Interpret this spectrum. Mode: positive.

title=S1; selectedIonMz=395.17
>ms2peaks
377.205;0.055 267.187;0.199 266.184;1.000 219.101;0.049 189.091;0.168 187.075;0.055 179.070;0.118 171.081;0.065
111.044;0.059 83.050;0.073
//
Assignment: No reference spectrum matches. No confident formula. Fragments with one fitting formula: 111.044 C6H7O2+, 83.050 C5H7O+. Retention time: 1.6 min.

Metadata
Source: Euphorbiaceae
Mass spectrometer: Q-Exactive Plus
Preparation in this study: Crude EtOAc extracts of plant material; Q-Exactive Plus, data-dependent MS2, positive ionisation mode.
Material: plant crude extract
Setting: New Caledonia
Method: Q-Exactive Plus, ddMS2, positive mode
Extract: ethyl acetate
Data set: New Caledonian Euphorbiaceae part1
